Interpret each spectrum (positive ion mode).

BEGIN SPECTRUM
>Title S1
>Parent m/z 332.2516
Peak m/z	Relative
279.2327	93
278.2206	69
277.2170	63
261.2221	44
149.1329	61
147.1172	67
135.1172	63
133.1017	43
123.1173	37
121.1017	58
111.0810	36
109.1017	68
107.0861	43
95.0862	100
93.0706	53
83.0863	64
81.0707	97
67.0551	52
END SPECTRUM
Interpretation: Mass differences fit 3 H2O to 278.2206. Low-mass fragments fit 123.1173 C9H15+, 121.1017 C9H13+, 111.0810 C7H11O+, 109.1017 C8H13+, 107.0861 C8H11+, 95.0862 C7H11+, 93.0706 C7H9+, 83.0863 C6H11+, 81.0707 C6H9+, 67.0551 C5H7+. No confident formula. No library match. Retention 16.3 min.

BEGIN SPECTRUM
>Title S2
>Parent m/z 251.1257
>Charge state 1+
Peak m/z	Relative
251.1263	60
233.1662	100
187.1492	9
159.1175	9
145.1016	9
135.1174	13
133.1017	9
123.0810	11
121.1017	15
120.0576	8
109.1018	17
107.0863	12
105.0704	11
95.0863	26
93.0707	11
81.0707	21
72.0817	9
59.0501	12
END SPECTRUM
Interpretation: The ion is C12H20NaO4+. Another ion of the same compound would help confirm this. Estimated probability 0.97. Retention 16.3 min.
Annotated peaks: m/z 59.0501 C3H7O+ loss of C9H13NaO3 | m/z 81.0707 C6H9+ loss of C6H11NaO4 | m/z 93.0707 C7H9+ loss of C5H11NaO4 | m/z 95.0863 C7H11+ loss of C5H9NaO4 | m/z 105.0704 C8H9+ loss of C4H11NaO4 | m/z 107.0863 C8H11+ loss of C4H9NaO4 | m/z 109.1018 C8H13+ loss of C4H7NaO4 | m/z 121.1017 C9H13+ loss of C3H7NaO4 | m/z 123.0810 C8H11O+ loss of C4H9NaO3 | m/z 133.1017 C10H13+ loss of C2H7NaO4 | m/z 135.1174 C10H15+ loss of C2H5NaO4 | m/z 145.1016 C11H13+ loss of CH7NaO4 | m/z 159.1175 C12H15+ loss of H5NaO4 | m/z 251.1263 C12H20NaO4+ (precursor)

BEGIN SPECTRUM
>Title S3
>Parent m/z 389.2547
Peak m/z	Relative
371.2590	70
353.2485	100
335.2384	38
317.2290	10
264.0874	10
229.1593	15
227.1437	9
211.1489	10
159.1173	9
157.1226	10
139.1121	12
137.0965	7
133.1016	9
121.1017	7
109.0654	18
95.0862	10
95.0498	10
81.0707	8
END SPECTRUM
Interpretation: Low-mass fragments fit 159.1173 C12H15+, 137.0965 C9H13O+, 133.1016 C10H13+, 121.1017 C9H13+, 109.0654 C7H9O+, 95.0862 C7H11+, 95.0498 C6H7O+, 81.0707 C6H9+. No confident formula. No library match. Retention 16.4 min.

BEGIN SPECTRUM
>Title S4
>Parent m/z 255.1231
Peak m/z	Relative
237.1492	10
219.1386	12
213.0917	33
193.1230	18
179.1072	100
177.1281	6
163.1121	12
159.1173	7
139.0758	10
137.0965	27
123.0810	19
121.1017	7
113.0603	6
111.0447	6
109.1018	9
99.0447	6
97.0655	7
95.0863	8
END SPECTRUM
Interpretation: Likely formula C13H18O5 ([M+H]+, ion C13H19O5+). Estimated probability 0.82. Retention 16.4 min.
Annotated peaks: m/z 95.0863 C7H11+ loss of C6H8O5 | m/z 97.0655 C6H9O+ loss of C7H10O4 | m/z 99.0447 C5H7O2+ loss of C8H12O3 | m/z 109.1018 C8H13+ loss of C5H6O5 | m/z 111.0447 C6H7O2+ loss of C7H12O3 | m/z 113.0603 C6H9O2+ loss of C7H10O3 | m/z 121.1017 C9H13+ loss of C4H6O5 | m/z 123.0810 C8H11O+ loss of C5H8O4 | m/z 137.0965 C9H13O+ loss of C4H6O4 | m/z 139.0758 C8H11O2+ loss of C5H8O3 | m/z 159.1173 C12H15+ loss of CH4O5 | m/z 163.1121 C11H15O+ loss of C2H4O4 | m/z 177.1281 C12H17O+ loss of CH2O4 | m/z 179.1072 C11H15O2+ loss of C2H4O3 | m/z 193.1230 C12H17O2+ loss of CH2O3

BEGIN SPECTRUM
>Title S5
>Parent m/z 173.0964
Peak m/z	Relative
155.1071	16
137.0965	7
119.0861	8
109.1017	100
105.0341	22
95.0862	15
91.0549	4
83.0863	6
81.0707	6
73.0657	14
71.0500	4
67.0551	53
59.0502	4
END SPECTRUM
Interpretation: Best ion formula, uncertain: C12H13O+. Retention 16.4 min.

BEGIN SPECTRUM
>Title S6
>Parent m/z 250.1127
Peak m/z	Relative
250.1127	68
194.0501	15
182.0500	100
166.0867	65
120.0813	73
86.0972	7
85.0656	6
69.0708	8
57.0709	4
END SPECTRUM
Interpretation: Likely formula C11H15N5S ([M+H]+, ion C11H16N5S+). Likely class: Imidazopyrimidines. Estimated probability 0.81. Retention 16.5 min.
Annotated peaks: m/z 57.0709 C4H9+ loss of C7H7N5S | m/z 69.0708 C5H9+ loss of C6H7N5S | m/z 86.0972 C5H12N+ loss of C6H4N4S | m/z 120.0813 C8H10N+ loss of C3H6N4S | m/z 182.0500 C6H8N5S+ loss of C5H8 | m/z 194.0501 C7H8N5S+ loss of C4H8 | m/z 250.1127 C11H16N5S+ (precursor)
Structure candidates for C11H15N5S [M+H]+, most likely first: N-(3-methylbut-2-enyl)-2-methylsulfanyl-7H-purin-6-amine, CSc1nc(NCC=C(C)C)c2[nH]cnc2n1, p=0.48 | other, p=0.52

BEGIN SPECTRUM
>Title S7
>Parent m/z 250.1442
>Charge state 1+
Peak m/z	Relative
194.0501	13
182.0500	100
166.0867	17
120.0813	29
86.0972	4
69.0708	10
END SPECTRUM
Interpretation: The ion is C14H20NO3+. This scan alone may not settle the call. Much of the strong signal is not assigned to this ion. Retention 16.5 min.

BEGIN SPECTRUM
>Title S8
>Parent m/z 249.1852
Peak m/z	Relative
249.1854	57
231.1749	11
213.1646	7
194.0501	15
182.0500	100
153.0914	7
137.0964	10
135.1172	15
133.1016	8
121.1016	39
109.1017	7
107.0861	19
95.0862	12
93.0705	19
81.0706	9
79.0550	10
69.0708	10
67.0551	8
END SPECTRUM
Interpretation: The ion is C16H25O2+. Estimated probability 1.00. Retention 16.5 min.
Annotated peaks: m/z 67.0551 C5H7+ loss of C11H18O2 | m/z 69.0708 C5H9+ loss of C11H16O2 | m/z 79.0550 C6H7+ loss of C10H18O2 | m/z 81.0706 C6H9+ loss of C10H16O2 | m/z 93.0705 C7H9+ loss of C9H16O2 | m/z 95.0862 C7H11+ loss of C9H14O2 | m/z 107.0861 C8H11+ loss of C8H14O2 | m/z 109.1017 C8H13+ loss of C8H12O2 | m/z 121.1016 C9H13+ loss of C7H12O2 | m/z 133.1016 C10H13+ loss of C6H12O2 | m/z 135.1172 C10H15+ loss of C6H10O2 | m/z 137.0964 C9H13O+ loss of C7H12O | m/z 153.0914 C9H13O2+ loss of C7H12 | m/z 213.1646 C16H21+ loss of 2 H2O | m/z 231.1749 C16H23O+ loss of H2O | m/z 249.1854 C16H25O2+ (precursor)

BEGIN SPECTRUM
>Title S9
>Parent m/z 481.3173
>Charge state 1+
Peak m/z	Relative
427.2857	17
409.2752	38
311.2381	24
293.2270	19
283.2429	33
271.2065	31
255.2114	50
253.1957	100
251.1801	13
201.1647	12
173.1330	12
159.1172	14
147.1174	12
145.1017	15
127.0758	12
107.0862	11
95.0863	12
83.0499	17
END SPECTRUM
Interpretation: Likely formula C27H44O7 ([M+H]+, ion C27H45O7+). Likely class: Steroids and steroid derivatives. Estimated probability 0.82. Retention 16.5 min.
Annotated peaks: m/z 83.0499 C5H7O+ | m/z 95.0863 C7H11+ | m/z 107.0862 C8H11+ | m/z 127.0758 C7H11O2+ | m/z 145.1017 C11H13+ | m/z 147.1174 C11H15+ | m/z 159.1172 C12H15+ | m/z 173.1330 C13H17+ | m/z 201.1647 C15H21+ | m/z 251.1801 C19H23+ | m/z 253.1957 C19H25+ | m/z 255.2114 C19H27+ | m/z 271.2065 C19H27O+ | m/z 283.2429 C21H31+ loss of C6H14O7 | m/z 409.2752 C27H37O3+ loss of H8O4 | m/z 427.2857 C27H39O4+ loss of 3 H2O

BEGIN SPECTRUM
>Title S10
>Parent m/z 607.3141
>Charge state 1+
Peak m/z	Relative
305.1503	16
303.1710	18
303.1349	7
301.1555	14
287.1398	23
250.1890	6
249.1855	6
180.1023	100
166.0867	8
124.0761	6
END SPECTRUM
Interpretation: Best ion formula, uncertain: C33H43N4O7+. Likely class: Tetrapyrroles and derivatives. Estimated probability 0.82. Retention 16.5 min.
Annotated peaks: m/z 124.0761 C7H10NO+ | m/z 166.0867 C9H12NO2+ | m/z 180.1023 C10H14NO2+ | m/z 249.1855 C16H25O2+ | m/z 287.1398 C16H19N2O3+ | m/z 301.1555 C17H21N2O3+ | m/z 303.1349 C16H19N2O4+ | m/z 303.1710 C17H23N2O3+ | m/z 305.1503 C16H21N2O4+

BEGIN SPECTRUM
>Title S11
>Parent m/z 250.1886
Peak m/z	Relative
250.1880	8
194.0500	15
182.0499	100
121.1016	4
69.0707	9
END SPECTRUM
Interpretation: The ion is C16H25O2+. The selected precursor is its M+1 isotope peak. Retention 16.5 min.

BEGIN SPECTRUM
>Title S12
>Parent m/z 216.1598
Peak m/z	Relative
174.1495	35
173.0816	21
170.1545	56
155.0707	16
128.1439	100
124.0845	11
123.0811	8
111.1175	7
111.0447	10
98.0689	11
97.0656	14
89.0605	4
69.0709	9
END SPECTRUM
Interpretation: Tentatively 2-acetamidononanoic acid, CCCCCCCC(NC(C)=O)C(=O)O or a related isomer (C11H21NO3, [M+H]+). Likely class: Carboxylic acids and derivatives. Estimated probability 0.51. Retention 16.6 min.
Annotated peaks: m/z 69.0709 C5H9+ loss of C6H13NO3 | m/z 97.0656 C6H9O+ loss of C5H13NO2 | m/z 111.0447 C6H7O2+ loss of C5H15NO | m/z 111.1175 C8H15+ loss of C3H7NO3 | m/z 123.0811 C8H11O+ loss of C3H11NO2 | m/z 128.1439 C8H18N+ loss of C3H4O3 | m/z 170.1545 C10H20NO+ loss of CH2O2 | m/z 174.1495 C9H20NO2+ loss of C2H2O
Structure candidates for C11H21NO3 [M+H]+, most likely first: 2-acetamidononanoic acid, CCCCCCCC(NC(C)=O)C(=O)O, p=0.27 | other, p=0.73

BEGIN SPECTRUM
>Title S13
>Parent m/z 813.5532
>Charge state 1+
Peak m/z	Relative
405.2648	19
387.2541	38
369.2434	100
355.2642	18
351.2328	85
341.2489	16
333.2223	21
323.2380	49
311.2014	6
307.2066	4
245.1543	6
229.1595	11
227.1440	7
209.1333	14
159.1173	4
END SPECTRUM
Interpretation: Best ion formula, uncertain: C48H77O10+. Estimated probability 0.53. Retention 16.6 min.
Annotated peaks: m/z 159.1173 C12H15+ | m/z 209.1333 C16H17+ | m/z 227.1440 C16H19O+ | m/z 229.1595 C16H21O+ | m/z 245.1543 C16H21O2+ | m/z 307.2066 C22H27O+ | m/z 311.2014 C21H27O2+ | m/z 323.2380 C23H31O+ | m/z 333.2223 C24H29O+ | m/z 341.2489 C23H33O2+ | m/z 351.2328 C24H31O2+ | m/z 355.2642 C24H35O2+ | m/z 369.2434 C24H33O3+ | m/z 387.2541 C24H35O4+ | m/z 405.2648 C24H37O5+

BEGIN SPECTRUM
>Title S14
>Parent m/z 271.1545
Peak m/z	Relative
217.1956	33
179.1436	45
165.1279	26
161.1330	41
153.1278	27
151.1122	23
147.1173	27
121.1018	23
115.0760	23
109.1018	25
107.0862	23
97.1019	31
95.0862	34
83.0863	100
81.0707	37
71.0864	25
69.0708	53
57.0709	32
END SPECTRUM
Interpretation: Likely formula C14H22O5 ([M+H]+, ion C14H23O5+). Estimated probability 0.84. Retention 16.6 min.
Annotated peaks: m/z 57.0709 C4H9+ | m/z 69.0708 C5H9+ | m/z 71.0864 C5H11+ | m/z 81.0707 C6H9+ loss of C8H14O5 | m/z 83.0863 C6H11+ loss of C8H12O5 | m/z 95.0862 C7H11+ loss of C7H12O5 | m/z 97.1019 C7H13+ loss of C7H10O5 | m/z 107.0862 C8H11+ loss of C6H12O5 | m/z 109.1018 C8H13+ loss of C6H10O5 | m/z 115.0760 C6H11O2+ loss of C8H12O3 | m/z 121.1018 C9H13+ loss of C5H10O5 | m/z 147.1173 C11H15+ loss of C3H8O5 | m/z 151.1122 C10H15O+ loss of C4H8O4 | m/z 153.1278 C10H17O+ loss of C4H6O4 | m/z 161.1330 C12H17+ loss of C2H6O5 | m/z 165.1279 C11H17O+ loss of C3H6O4 | m/z 179.1436 C12H19O+ loss of C2H4O4

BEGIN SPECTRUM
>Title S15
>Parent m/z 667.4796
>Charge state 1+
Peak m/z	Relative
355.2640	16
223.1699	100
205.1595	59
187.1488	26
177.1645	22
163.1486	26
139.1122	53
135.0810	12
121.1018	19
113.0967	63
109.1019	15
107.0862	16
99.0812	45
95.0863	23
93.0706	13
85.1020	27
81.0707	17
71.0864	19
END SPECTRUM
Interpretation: Tentative formulas, best first: C38H67O9+ (score 0.83, explains 100%). The first would be C38H66O9 as [M+H]+. Under C38H67O9+: main product ions: 355.2640 C24H35O2+, 223.1699 C14H23O2+, 205.1595 C14H21O+, 187.1488 C14H19+, 177.1645 C13H21+, 163.1486 C12H19+, 139.1122 C9H15O+, 135.0810 C9H11O+, 121.1018 C9H13+, 113.0967 C7H13O+, 109.1019 C8H13+, 107.0862 C8H11+, 99.0812 C6H11O+, 95.0863 C7H11+, 93.0706 C7H9+, 85.1020 C6H13+, 81.0707 C6H9+, 71.0864 C5H11+. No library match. Retention 16.6 min.

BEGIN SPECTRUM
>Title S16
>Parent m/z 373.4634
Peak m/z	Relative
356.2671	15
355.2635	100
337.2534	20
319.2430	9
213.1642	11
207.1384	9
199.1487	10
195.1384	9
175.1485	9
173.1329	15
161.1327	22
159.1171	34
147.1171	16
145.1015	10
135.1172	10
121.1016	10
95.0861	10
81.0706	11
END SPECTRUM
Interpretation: Low-mass fragments fit 173.1329 C13H17+, 161.1327 C12H17+, 159.1171 C12H15+, 147.1171 C11H15+, 145.1015 C11H13+, 135.1172 C10H15+, 121.1016 C9H13+, 95.0861 C7H11+, 81.0706 C6H9+. No confident formula. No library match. Retention 16.7 min.

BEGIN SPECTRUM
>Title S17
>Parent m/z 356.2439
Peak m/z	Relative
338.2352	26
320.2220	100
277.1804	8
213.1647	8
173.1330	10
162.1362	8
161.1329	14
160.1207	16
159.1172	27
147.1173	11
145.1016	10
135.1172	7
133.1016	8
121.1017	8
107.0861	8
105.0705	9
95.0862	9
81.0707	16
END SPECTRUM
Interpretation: The ion is C19H34NO5+. Retention 16.7 min.

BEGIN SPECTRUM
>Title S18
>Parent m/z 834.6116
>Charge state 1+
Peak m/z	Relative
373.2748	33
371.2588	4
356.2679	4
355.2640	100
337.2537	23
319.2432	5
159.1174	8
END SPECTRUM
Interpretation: Best ion formula, uncertain: C48H84NO10+. Estimated probability 0.62. Retention 16.7 min.
Annotated peaks: m/z 159.1174 C12H15+ | m/z 319.2432 C24H31+ | m/z 337.2537 C24H33O+ | m/z 355.2640 C24H35O2+ | m/z 371.2588 C24H35O3+ | m/z 373.2748 C24H37O3+

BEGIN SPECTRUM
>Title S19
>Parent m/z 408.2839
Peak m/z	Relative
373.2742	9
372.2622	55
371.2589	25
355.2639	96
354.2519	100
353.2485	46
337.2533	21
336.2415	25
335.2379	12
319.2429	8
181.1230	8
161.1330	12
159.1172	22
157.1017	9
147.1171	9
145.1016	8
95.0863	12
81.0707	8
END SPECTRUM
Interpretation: The ion is C24H39O5+. The selected precursor is its M+1 isotope peak. Retention 16.7 min.

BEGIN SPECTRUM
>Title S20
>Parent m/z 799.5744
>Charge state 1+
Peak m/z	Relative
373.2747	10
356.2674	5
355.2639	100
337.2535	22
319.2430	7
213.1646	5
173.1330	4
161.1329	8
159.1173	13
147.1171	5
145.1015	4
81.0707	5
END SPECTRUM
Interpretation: Low-mass fragments fit 161.1329 C12H17+, 159.1173 C12H15+, 147.1171 C11H15+. No confident formula. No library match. Retention 16.7 min.

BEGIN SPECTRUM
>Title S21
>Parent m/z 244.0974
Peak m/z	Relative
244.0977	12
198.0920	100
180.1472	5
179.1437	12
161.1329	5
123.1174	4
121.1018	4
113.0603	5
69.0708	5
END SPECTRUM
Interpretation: Likely formula C14H13NO3 ([M+H]+, ion C14H14NO3+). Estimated probability 0.87. Retention 16.7 min.
Annotated peaks: m/z 69.0708 C5H9+ loss of C9H5NO3 | m/z 113.0603 C6H9O2+ loss of C8H5NO | m/z 198.0920 C13H12NO+ loss of CH2O2 | m/z 244.0977 C14H14NO3+ (precursor)

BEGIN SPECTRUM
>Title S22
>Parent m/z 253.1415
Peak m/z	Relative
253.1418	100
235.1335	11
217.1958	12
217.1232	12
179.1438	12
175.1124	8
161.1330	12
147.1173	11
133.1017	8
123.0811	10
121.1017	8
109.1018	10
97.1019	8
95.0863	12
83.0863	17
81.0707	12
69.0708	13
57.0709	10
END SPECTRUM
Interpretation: Likely formula C12H22O4 ([M+Na]+, ion C12H22NaO4+). Estimated probability 0.72. Retention 16.8 min.
Annotated peaks: m/z 57.0709 C4H9+ loss of C8H13NaO4 | m/z 69.0708 C5H9+ loss of C7H13NaO4 | m/z 81.0707 C6H9+ loss of C6H13NaO4 | m/z 83.0863 C6H11+ loss of C6H11NaO4 | m/z 95.0863 C7H11+ loss of C5H11NaO4 | m/z 97.1019 C7H13+ loss of C5H9NaO4 | m/z 109.1018 C8H13+ loss of C4H9NaO4 | m/z 121.1017 C9H13+ loss of C3H9NaO4 | m/z 123.0811 C8H11O+ loss of C4H11NaO3 | m/z 133.1017 C10H13+ loss of C2H9NaO4 | m/z 147.1173 C11H15+ loss of CH7NaO4 | m/z 161.1330 C12H17+ loss of H5NaO4 | m/z 175.1124 C12H15O+ loss of H7NaO3 | m/z 179.1438 C12H19O+ loss of H3NaO3 | m/z 253.1418 C12H22NaO4+ (precursor)

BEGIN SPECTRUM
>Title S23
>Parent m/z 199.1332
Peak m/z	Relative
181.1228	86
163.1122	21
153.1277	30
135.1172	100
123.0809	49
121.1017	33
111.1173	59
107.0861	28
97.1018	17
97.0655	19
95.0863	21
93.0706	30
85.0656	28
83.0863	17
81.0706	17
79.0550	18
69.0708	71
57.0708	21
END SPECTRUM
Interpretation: Likely formula C11H18O3 ([M+H]+, ion C11H19O3+). Estimated probability 0.87. Retention 16.8 min.
Annotated peaks: m/z 57.0708 C4H9+ loss of C7H10O3 | m/z 69.0708 C5H9+ loss of C6H10O3 | m/z 79.0550 C6H7+ loss of C5H12O3 | m/z 81.0706 C6H9+ loss of C5H10O3 | m/z 83.0863 C6H11+ loss of C5H8O3 | m/z 85.0656 C5H9O+ loss of C6H10O2 | m/z 93.0706 C7H9+ loss of C4H10O3 | m/z 95.0863 C7H11+ loss of C4H8O3 | m/z 97.0655 C6H9O+ loss of C5H10O2 | m/z 97.1018 C7H13+ loss of C4H6O3 | m/z 107.0861 C8H11+ loss of C3H8O3 | m/z 111.1173 C8H15+ loss of C3H4O3 | m/z 121.1017 C9H13+ loss of C2H6O3 | m/z 123.0809 C8H11O+ loss of C3H8O2 | m/z 135.1172 C10H15+ loss of CH2O2 + H2O | m/z 153.1277 C10H17O+ loss of CH2O2 | m/z 163.1122 C11H15O+ loss of 2 H2O | m/z 181.1228 C11H17O2+ loss of H2O

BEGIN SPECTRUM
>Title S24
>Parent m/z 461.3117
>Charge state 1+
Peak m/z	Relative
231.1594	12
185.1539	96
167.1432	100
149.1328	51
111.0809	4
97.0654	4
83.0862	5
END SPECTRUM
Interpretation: Best ion formula, uncertain: C24H45O8+. Estimated probability 0.81. Retention 16.8 min.
Annotated peaks: m/z 83.0862 C6H11+ | m/z 97.0654 C6H9O+ | m/z 111.0809 C7H11O+ | m/z 149.1328 C11H17+ | m/z 167.1432 C11H19O+ | m/z 185.1539 C11H21O2+ | m/z 231.1594 C12H23O4+

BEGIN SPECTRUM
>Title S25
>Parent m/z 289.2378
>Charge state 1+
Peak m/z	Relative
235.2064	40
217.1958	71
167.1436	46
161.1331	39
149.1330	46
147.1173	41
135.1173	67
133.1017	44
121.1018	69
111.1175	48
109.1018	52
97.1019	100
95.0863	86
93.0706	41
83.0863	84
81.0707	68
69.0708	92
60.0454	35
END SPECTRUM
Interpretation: Likely formula C16H32O4 ([M+H]+, ion C16H33O4+). Estimated probability 1.00. Retention 16.8 min.
Annotated peaks: m/z 69.0708 C5H9+ | m/z 81.0707 C6H9+ | m/z 83.0863 C6H11+ | m/z 93.0706 C7H9+ loss of C9H24O4 | m/z 95.0863 C7H11+ loss of C9H22O4 | m/z 97.1019 C7H13+ loss of C9H20O4 | m/z 109.1018 C8H13+ loss of C8H20O4 | m/z 111.1175 C8H15+ loss of C8H18O4 | m/z 121.1018 C9H13+ loss of C7H20O4 | m/z 133.1017 C10H13+ loss of C6H20O4 | m/z 135.1173 C10H15+ loss of C6H18O4 | m/z 147.1173 C11H15+ loss of C5H18O4 | m/z 149.1330 C11H17+ loss of C5H16O4 | m/z 217.1958 C16H25+ loss of H8O4 | m/z 235.2064 C16H27O+ loss of 3 H2O
Structure candidates for C16H32O4 [M+H]+, most likely first: 10,16-dihydroxyhexadecanoic acid, O=C(O)CCCCCCCCC(O)CCCCCCO, p=0.13 | 9,16-dihydroxy-palmitic acid, O=C(O)CCCCCCCC(O)CCCCCCCO, p=0.05 | 11,16-dihydroxyhexadecanoic acid, O=C(O)CCCCCCCCCC(O)CCCCCO, p=0.03 | other, p=0.79

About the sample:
Species: Mus musculus
Acquired on: Q-Exactive
Study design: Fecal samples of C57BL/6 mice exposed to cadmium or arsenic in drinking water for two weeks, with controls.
Sample metadata: strain: C57BL/6; material: feces; method: nanoLC Q-Exactive positive DDA; medium: drinking water; time: 2 weeks exposure
Dataset: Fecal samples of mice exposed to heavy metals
